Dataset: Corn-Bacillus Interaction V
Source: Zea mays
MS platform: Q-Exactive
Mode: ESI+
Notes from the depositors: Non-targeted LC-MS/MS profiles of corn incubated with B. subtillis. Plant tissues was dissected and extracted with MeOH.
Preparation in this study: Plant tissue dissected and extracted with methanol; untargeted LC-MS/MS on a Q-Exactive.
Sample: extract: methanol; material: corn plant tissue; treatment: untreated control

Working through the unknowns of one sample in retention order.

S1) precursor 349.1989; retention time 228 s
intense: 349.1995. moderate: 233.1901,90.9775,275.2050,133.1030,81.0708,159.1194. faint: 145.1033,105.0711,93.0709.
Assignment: Ion formula probably C18H30NaO5+.

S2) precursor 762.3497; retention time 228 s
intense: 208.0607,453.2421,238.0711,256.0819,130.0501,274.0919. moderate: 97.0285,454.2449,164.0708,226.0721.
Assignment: By mass alone: 130.0501 C5H8NO3+, 97.0285 C5H5O2+. No formula scored well. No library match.

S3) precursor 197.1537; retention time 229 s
intense: 150.0624,159.0674,161.1327 [C12H17+ loss of 2 H2O],95.0856 [C7H11+]. moderate: 179.1432 [C12H19O+ loss of H2O],140.0707,81.0701 [C6H9+],193.1225,119.0857 [C9H11+ loss of C3H10O2],83.0857 [C6H11+].
Assignment: The ion is C12H21O2+.

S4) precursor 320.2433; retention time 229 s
intense: 193.1225,225.1488 [C13H21O3+ loss of C3H13NO2]. moderate: 81.0337 [C5H5O+],226.1520,175.1118 [C12H15O+],194.1257,91.0543 [C7H7+],83.0858 [C6H11+]. faint: 157.1015 [C12H13+],95.0492 [C6H7O+].
Assignment: Ion formula probably C16H34NO5+. The call may need more than this one scan.

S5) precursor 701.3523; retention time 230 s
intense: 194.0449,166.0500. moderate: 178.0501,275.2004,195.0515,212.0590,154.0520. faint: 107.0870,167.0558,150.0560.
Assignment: Tentative formulas, best first: C40H47F2N4O5+ 0.51; C43H46FN4O4+ 0.34. If right, neutral C40H46F2N4O5, [M+H]+. Under C40H47F2N4O5+: peaks explained: 195.0515 C7H7N4O3+, 194.0449 C9H8NO4+, 178.0501 C9H8NO3+, 166.0500 C8H8NO3+, 154.0520 C4H9FNO4+, 107.0870 C5H12FO+. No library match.

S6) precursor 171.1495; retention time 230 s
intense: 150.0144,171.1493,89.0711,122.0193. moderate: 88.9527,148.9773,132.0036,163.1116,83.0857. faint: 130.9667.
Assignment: Ion formula probably C9H19N2O+. The call may need more than this one scan. Much of the strong signal is not assigned to this ion.

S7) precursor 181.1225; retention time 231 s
intense: 181.1224 [C11H17O2+ precursor]. moderate: 135.1169 [C10H15+ loss of CH2O2],163.1119 [C11H15O+ loss of H2O],107.0856 [C8H11+ loss of C3H6O2]. faint: 113.9638,121.1012 [C9H13+ loss of C2H4O2],95.0856 [C7H11+ loss of C4H6O2],145.1013 [C11H13+ loss of 2 H2O],139.0754 [C8H11O2+ loss of C3H6],93.0700 [C7H9+ loss of C4H8O2].
Assignment: [M+H]+ of C11H16O2, probably Dihydroactinidiolide, CC1(C)CCCC2(C)OC(=O)C=C12.
Chance of each structure for C11H16O2 [M+H]+: Dihydroactinidiolide, CC1(C)CCCC2(C)OC(=O)C=C12: 0.82 | none of these: 0.18

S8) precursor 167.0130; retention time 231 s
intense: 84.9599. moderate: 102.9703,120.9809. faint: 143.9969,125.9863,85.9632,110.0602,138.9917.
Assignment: Likely inorganic or metal-containing ion.

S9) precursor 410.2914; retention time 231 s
intense: 254.1751 [C14H24NO3+],410.2908 [C23H40NO5+ precursor]. moderate: 255.1786. faint: 168.1021 [C9H14NO2+],236.1651,226.1803,97.1014,180.1382,121.0649,125.0961.
Assignment: Ion formula probably C23H40NO5+. A better scan would help confirm this.

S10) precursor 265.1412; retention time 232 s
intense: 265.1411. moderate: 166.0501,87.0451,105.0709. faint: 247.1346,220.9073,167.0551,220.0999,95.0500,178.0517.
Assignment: Ion formula probably C13H22NaO4+. A better scan would help confirm this.

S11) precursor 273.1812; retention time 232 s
intense: 196.1334 [C11H18NO2+ loss of C2H7NO2],136.1122 [C9H14N+]. moderate: 193.1225 [C12H17O2+ loss of CH8N2O2],109.1013 [C8H13+],225.1491,214.1443 [C11H20NO3+ loss of C2H5NO],197.1367,119.0871,137.1158. faint: 147.1169 [C11H15+].
Assignment: Ion C13H25N2O4+, likely [M+NH4]+ of C13H21NO4; structure open.

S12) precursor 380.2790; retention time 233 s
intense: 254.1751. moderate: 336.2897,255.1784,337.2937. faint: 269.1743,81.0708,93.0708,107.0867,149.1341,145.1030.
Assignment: Precursor loses CO2 to 336.2897. Tentative formulas, best first: C22H38NO4+ 0.81. Under C22H38NO4+: peaks explained: 336.2897 C21H38NO2+, 269.1743 C15H25O4+, 254.1751 C14H24NO3+, 93.0708 C7H9+, 81.0708 C6H9+. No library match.

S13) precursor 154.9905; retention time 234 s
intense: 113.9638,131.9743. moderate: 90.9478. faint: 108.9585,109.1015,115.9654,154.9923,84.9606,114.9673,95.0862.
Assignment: Likely inorganic or metal-containing ion.

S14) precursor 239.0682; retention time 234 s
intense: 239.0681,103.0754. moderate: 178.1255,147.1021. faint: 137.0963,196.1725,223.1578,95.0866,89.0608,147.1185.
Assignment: The ion is C13H12NaO3+. This ion alone may not settle the call.

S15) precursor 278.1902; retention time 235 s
intense: 278.1901 [C20H24N+ precursor],239.0681. moderate: 233.1328 [C18H17+ loss of C2H7N],91.0544 [C7H7+],105.0700 [C8H9+],117.0700 [C9H9+],191.0886. faint: 84.0809 [C5H10N+],234.1358,155.0857 [C12H11+].
Assignment: The ion is C20H24N+.
